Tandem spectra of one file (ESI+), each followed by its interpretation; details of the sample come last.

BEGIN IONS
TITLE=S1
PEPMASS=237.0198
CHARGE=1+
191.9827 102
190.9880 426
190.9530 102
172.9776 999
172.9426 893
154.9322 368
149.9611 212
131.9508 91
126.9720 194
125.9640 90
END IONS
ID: Reads as inorganic or metal-containing ion. Retention 8.0 min.

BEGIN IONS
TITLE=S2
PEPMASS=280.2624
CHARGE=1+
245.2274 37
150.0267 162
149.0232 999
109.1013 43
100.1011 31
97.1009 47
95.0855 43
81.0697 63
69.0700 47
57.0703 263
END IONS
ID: Ion formula probably C18H34NO+. Some main peaks are unassigned, so the spectrum may be mixed. Retention 6.6 min.

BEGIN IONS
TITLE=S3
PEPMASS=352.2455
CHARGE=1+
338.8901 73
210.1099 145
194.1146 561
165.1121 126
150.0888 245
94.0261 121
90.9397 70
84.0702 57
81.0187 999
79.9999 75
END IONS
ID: C18H35NNaO4+; most likely C18H35NO4 as [M+Na]+. No structure assigned. Retention 6.9 min.
Assigned peaks: 81.0187: CH5O4+; 94.0261: C3H5NNaO+; 150.0888: C7H13NNaO+; 165.1121: C7H17O4+; 194.1146: C9H17NNaO2+; 210.1099: C9H17NNaO3+
Possible structures for C18H35NO4 [M+Na]+ (probability): 19% CCCCCCCCC1OOC(CCCCCCCC(N)=O)O1 (in silico); 81% none of these

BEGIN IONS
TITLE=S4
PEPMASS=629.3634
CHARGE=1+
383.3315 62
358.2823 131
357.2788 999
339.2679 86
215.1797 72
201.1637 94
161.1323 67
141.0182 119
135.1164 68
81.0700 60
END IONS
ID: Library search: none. Candidate ion formulas, none certain: C31H53N2O11+ 0.26. Fragments with one fitting formula: 161.1323 C12H17+, 135.1164 C10H15+, 81.0700 C6H9+. Retention 4.9 min.

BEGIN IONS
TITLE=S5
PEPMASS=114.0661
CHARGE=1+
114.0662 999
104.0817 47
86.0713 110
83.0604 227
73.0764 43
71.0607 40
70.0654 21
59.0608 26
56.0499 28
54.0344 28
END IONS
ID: C4H8N3O+; most likely C4H7N3O as [M+H]+. No structure assigned. Retention 10.2 min.

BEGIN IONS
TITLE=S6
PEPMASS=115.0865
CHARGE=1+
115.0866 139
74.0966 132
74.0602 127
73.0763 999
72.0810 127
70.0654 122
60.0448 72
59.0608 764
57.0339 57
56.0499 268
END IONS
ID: C5H11N2O+; most likely C5H10N2O as [M+H]+. No structure assigned. Retention 11.8 min.
Assigned peaks: 56.0499: C3H6N+; 57.0339: C3H5O+; 59.0608: C2H7N2+; 60.0448: C2H6NO+; 70.0654: C4H8N+; 72.0810: C4H10N+; 73.0763: C3H9N2+; 74.0602: C3H8NO+; 115.0866: C5H11N2O+ precursor
Possible structures for C5H10N2O [M+H]+ (probability): 12% N-(1-aminopropylidene)acetamide, CCC(N)=NC(C)=O; 5% N-ethanimidoyl-N-methylacetamide, CC(=N)N(C)C(C)=O; 83% none of these

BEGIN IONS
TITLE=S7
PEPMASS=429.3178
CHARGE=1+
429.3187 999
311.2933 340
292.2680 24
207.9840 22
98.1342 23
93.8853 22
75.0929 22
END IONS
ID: [M+Na]+ of C22H46O6; a weak lead is Laureth-5, CCCCCCCCCCCCOCCOCCOCCOCCOCCO or something close to it. This ion alone may not settle the call. Retention 7.0 min.
Assigned peaks: 311.2933: C20H39O2+; 429.3187: C22H46NaO6+ precursor

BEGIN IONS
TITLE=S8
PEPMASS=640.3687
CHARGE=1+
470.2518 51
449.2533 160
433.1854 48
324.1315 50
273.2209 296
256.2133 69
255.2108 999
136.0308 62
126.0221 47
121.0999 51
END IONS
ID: Ion formula probably C33H54NO11+. Retention 5.4 min.
Assigned peaks: 255.2108: C19H27+; 273.2209: C19H29O+; 449.2533: C25H37O7+

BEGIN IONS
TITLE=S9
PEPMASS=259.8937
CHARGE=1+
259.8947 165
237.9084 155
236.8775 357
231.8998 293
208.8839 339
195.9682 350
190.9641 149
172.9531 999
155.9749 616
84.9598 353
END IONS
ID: Reads as inorganic or metal-containing ion. Retention 12.0 min.

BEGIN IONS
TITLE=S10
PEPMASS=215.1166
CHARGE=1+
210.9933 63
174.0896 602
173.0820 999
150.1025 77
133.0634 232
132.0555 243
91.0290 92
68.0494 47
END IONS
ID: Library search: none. No confident formula. Fragments with one fitting formula: 91.0290 C5H3N2+. Retention 11.7 min.

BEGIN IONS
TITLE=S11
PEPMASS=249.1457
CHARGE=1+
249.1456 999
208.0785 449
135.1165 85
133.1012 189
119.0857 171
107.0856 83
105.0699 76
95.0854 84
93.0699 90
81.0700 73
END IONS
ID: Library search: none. No confident formula. Fragments with one fitting formula: 135.1165 C10H15+, 107.0856 C8H11+, 95.0854 C7H11+, 93.0699 C7H9+, 81.0700 C6H9+. Retention 4.7 min.

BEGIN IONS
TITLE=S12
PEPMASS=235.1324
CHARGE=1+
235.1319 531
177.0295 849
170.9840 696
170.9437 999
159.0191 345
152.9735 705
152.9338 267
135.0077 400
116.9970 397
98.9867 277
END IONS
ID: Ion formula probably C14H19O3+. This spectrum alone may not be enough to confirm it. Some main peaks are unassigned, so the spectrum may be mixed. Retention 6.0 min.

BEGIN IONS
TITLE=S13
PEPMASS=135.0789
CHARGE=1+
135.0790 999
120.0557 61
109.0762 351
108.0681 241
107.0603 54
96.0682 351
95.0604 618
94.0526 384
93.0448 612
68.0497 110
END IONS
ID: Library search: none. No confident formula. Neutral losses: HCN to 108.0681. Fragments with one fitting formula: 120.0557 C6H6N3+, 107.0603 C6H7N2+, 95.0604 C5H7N2+, 93.0448 C5H5N2+, 68.0497 C4H6N+. Retention 11.4 min.

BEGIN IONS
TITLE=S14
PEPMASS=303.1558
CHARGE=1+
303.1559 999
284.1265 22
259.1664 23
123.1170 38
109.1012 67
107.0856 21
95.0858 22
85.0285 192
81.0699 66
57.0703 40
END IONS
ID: Ion formula probably C16H24NaO4+. This scan alone may not settle the call. Retention 4.7 min.
Assigned peaks: 57.0703: C4H9+; 81.0699: C6H9+; 85.0285: C4H5O2+; 95.0858: C7H11+; 107.0856: C8H11+; 109.1012: C8H13+; 123.1170: C9H15+; 259.1664: C15H24NaO2+; 303.1559: C16H24NaO4+ precursor

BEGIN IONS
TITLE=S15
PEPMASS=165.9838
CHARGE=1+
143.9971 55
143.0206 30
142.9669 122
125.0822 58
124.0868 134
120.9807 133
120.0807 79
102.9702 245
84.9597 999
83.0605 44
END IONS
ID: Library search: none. No confident formula. Retention 6.5 min.

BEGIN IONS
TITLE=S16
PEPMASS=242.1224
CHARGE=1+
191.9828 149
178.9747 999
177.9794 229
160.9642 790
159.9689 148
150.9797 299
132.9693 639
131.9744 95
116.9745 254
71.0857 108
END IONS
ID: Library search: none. No confident formula. Fragments with one fitting formula: 71.0857 C5H11+. Retention 5.4 min.

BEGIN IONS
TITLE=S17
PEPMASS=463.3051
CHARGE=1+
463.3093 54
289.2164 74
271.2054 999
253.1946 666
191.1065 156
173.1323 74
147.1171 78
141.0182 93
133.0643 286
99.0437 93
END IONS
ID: C27H43O6+; most likely C27H42O6 as [M+H]+. No structure assigned. Class: Steroids and steroid derivatives. Retention 5.1 min.
Assigned peaks: 99.0437: C5H7O2+; 133.0643: C9H9O+; 141.0182: C6H5O4+; 147.1171: C11H15+; 173.1323: C13H17+; 191.1065: C12H15O2+; 253.1946: C19H25+; 271.2054: C19H27O+; 289.2164: C19H29O2+; 463.3093: C27H43O6+ precursor

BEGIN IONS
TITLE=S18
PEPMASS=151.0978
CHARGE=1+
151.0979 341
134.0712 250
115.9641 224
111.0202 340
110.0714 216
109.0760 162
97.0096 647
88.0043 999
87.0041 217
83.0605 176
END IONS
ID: Ion formula C7H11N4+; adduct and structure open. This scan alone may not settle the call. Some main peaks are unassigned, so the spectrum may be mixed. Retention 11.8 min.

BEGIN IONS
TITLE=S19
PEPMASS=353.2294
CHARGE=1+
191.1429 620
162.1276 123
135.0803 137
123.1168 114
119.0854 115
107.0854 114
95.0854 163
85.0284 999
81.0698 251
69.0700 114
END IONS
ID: Ion formula probably C18H34NaO5+. This ion alone may not settle the call. Retention 4.9 min.
Assigned peaks: 69.0700: C5H9+; 81.0698: C6H9+; 85.0284: C4H5O2+; 95.0854: C7H11+; 107.0854: C8H11+; 119.0854: C9H11+; 123.1168: C9H15+; 135.0803: C9H11O+; 191.1429: C13H19O+

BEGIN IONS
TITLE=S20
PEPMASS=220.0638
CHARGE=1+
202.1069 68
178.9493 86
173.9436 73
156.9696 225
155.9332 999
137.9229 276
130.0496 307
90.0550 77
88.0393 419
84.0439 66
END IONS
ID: Ion formula probably C8H14NO4S+. This spectrum alone may not be enough to confirm it. Some main peaks are unassigned, so the spectrum may be mixed. Retention 7.5 min.

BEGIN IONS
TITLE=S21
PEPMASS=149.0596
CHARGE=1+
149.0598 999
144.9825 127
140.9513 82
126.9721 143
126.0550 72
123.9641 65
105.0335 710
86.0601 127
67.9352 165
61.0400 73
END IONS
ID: C9H9O2+; most likely C9H8O2 as [M+H]+. No structure assigned. Retention 7.2 min.

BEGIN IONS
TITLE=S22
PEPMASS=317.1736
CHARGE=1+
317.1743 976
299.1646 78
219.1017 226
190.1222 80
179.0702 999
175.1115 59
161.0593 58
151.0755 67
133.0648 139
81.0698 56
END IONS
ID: C19H25O4+; most likely C19H24O4 as [M+H]+. No structure assigned. Retention 5.3 min.
Assigned peaks: 81.0698: C6H9+; 133.0648: C9H9O+; 151.0755: C9H11O2+; 161.0593: C10H9O2+; 175.1115: C12H15O+; 179.0702: C10H11O3+; 219.1017: C13H15O3+; 299.1646: C19H23O3+; 317.1743: C19H25O4+ precursor

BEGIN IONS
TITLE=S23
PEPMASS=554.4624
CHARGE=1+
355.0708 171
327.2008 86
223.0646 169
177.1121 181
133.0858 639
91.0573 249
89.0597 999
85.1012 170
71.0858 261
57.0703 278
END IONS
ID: [M+NH4]+ of C29H60O8; a weak lead is CCCCCCCCCCCCCCCOCCOCCOCCOCCOCCOCCOCCO or something close to it. Retention 8.0 min.
Assigned peaks: 57.0703: C4H9+; 71.0858: C5H11+; 85.1012: C6H13+; 327.2008: C14H31O8+
Possible structures for C29H60O8 [M+NH4]+ (probability): 60% CCCCCCCCCCCCCCCOCCOCCOCCOCCOCCOCCOCCO; 40% none of these

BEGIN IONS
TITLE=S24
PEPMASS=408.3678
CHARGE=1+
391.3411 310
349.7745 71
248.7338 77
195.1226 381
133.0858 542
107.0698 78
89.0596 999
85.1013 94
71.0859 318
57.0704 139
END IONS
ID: [M+NH4]+ of C22H46O5; a weak lead is 2-[2-[2-(2-tetradecoxyethoxy)ethoxy]ethoxy]ethanol, CCCCCCCCCCCCCCOCCOCCOCCOCCO or something close to it. Retention 7.8 min.
Assigned peaks: 57.0704: C4H9+; 71.0859: C5H11+; 85.1013: C6H13+; 107.0698: C4H11O3+; 195.1226: C8H19O5+; 391.3411: C22H47O5+
Possible structures for C22H46O5 [M+NH4]+ (probability): 68% 2-[2-[2-(2-tetradecoxyethoxy)ethoxy]ethoxy]ethanol, CCCCCCCCCCCCCCOCCOCCOCCOCCO; 32% none of these

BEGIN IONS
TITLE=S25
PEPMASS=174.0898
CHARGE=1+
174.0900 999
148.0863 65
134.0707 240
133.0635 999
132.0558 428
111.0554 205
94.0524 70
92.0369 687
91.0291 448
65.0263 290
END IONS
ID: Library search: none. No confident formula. Fragments with one fitting formula: 134.0707 C7H8N3+. Retention 10.2 min.

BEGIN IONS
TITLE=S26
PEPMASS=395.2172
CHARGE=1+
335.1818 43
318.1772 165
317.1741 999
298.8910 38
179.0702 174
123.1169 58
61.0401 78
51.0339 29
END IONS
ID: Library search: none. Candidate ion formulas, none certain: C20H31N2O6+ 0.47. Fragments with one fitting formula: 123.1169 C9H15+. Retention 5.3 min.

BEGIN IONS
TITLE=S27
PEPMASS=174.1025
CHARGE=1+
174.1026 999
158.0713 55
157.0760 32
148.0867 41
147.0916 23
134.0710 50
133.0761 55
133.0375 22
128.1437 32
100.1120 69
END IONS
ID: Ion formula probably C10H12N3+. Retention 11.8 min.
Assigned peaks: 133.0761: C8H9N2+; 134.0710: C7H8N3+; 147.0916: C9H11N2+; 148.0867: C8H10N3+; 157.0760: C10H9N2+; 158.0713: C9H8N3+; 174.1026: C10H12N3+ precursor

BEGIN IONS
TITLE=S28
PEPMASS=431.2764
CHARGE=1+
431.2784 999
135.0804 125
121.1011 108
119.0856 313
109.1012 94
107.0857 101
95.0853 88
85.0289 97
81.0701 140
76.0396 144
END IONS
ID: C24H40NaO5+; most likely C24H40O5 as [M+Na]+. No structure assigned. This scan alone may not settle the call. Retention 5.0 min.
Assigned peaks: 81.0701: C6H9+; 85.0289: C4H5O2+; 95.0853: C7H11+; 107.0857: C8H11+; 109.1012: C8H13+; 119.0856: C9H11+; 121.1011: C9H13+; 135.0804: C9H11O+; 431.2784: C24H40NaO5+ precursor

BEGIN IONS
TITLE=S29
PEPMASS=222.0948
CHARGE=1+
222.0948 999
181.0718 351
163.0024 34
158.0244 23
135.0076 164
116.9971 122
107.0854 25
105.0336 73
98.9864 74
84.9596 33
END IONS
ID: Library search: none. No confident formula. Fragments with one fitting formula: 107.0854 C8H11+. Retention 5.0 min.

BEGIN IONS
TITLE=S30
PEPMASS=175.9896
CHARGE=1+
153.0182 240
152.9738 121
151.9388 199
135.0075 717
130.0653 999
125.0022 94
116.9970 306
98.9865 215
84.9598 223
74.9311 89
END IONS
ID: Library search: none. No confident formula. Retention 5.0 min.

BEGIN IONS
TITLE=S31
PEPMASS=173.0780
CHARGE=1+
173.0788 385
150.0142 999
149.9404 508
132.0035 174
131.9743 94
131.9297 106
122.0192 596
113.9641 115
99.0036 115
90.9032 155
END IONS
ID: Ion formula probably C6H14NaO4+. This spectrum alone may not be enough to confirm it. Some main peaks are unassigned, so the spectrum may be mixed. Retention 5.2 min.

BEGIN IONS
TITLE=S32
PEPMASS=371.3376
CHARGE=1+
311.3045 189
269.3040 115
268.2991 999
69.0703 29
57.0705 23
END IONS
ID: Ion formula probably C20H43N4O2+. Retention 7.3 min.
Assigned peaks: 268.2991: C18H38N+; 311.3045: C19H39N2O+

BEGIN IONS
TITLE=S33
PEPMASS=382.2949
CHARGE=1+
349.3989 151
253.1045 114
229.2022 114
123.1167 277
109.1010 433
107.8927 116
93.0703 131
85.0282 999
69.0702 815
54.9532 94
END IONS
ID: Ion formula C22H40NO4+; adduct and structure open. Retention 5.3 min.
Assigned peaks: 69.0702: C5H9+; 85.0282: C4H5O2+; 93.0703: C7H9+; 109.1010: C8H13+; 123.1167: C9H15+

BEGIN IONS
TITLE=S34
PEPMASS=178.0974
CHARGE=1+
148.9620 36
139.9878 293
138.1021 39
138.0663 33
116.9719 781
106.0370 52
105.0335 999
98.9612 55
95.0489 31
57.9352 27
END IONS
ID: Ion formula probably C9H12N3O+. Some main peaks are unassigned, so the spectrum may be mixed. Retention 8.7 min.

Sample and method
Source: Homo sapiens
MS platform: Q Exactive
Method: C18 RP-UHPLC, positive mode, Q Exactive
Material: urine
Dataset: IIN - Seed Urine Data
